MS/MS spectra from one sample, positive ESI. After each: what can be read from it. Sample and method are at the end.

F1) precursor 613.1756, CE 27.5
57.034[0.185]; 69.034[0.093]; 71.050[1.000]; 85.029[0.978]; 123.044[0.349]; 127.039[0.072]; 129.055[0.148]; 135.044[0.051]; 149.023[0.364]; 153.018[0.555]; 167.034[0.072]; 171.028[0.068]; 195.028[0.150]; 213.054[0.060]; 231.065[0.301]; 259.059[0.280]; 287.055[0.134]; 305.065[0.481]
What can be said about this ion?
Tentatively CC1OC(OCC2OC(Oc3cc(O)c4c(c3)OC(c3ccc(O)c(O)c3)C(O)C4=O)C(O)C(O)C2O)C(O)C(O)C1O or a related isomer (C27H32O16, [M+H]+). Class: Flavonoids.
Peak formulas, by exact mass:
- m/z 57.034 C3H5O+
- m/z 69.034 C4H5O+
- m/z 71.050 C4H7O+
- m/z 85.029 C4H5O2+
- m/z 123.044 C7H7O2+
- m/z 127.039 C6H7O3+
- m/z 129.055 C6H9O3+
- m/z 135.044 C8H7O2+
- m/z 149.023 C8H5O3+
- m/z 153.018 C7H5O4+
- m/z 167.034 C8H7O4+
- m/z 171.028 C7H7O5+
- m/z 195.028 C9H7O5+
- m/z 213.054 C13H9O3+
- m/z 231.065 C13H11O4+
- m/z 259.059 C14H11O5+
- m/z 287.055 C15H11O6+
- m/z 305.065 C15H13O7+

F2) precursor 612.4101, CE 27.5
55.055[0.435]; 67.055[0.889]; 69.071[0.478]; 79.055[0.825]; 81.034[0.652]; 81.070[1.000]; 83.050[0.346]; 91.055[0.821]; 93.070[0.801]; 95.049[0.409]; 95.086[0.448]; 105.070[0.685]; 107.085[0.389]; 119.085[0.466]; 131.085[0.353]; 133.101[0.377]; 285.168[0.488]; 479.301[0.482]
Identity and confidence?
Tentative composition C33H58NO9+.
Peak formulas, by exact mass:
- m/z 55.055 C4H7+
- m/z 67.055 C5H7+
- m/z 69.071 C5H9+
- m/z 79.055 C6H7+
- m/z 81.034 C5H5O+
- m/z 81.070 C6H9+
- m/z 83.050 C5H7O+
- m/z 91.055 C7H7+
- m/z 93.070 C7H9+
- m/z 95.049 C6H7O+
- m/z 95.086 C7H11+
- m/z 105.070 C8H9+
- m/z 107.085 C8H11+
- m/z 119.085 C9H11+
- m/z 131.085 C10H11+
- m/z 133.101 C10H13+
- m/z 479.301 C27H43O7+

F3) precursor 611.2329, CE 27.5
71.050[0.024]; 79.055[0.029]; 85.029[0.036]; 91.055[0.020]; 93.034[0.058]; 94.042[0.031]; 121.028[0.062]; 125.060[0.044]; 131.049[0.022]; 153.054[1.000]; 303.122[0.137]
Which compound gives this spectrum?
Tentative composition C29H39O14+.
Peak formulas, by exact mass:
- m/z 93.034 C6H5O+
- m/z 121.028 C7H5O2+
- m/z 125.060 C7H9O2+
- m/z 153.054 C8H9O3+
- m/z 303.122 C17H19O5+

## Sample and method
Study organism: Cercis glabra
Acquired on: Q Exactive
Project: Reference metabolome of Cercis glabra, several tissues, redundant spectra removed
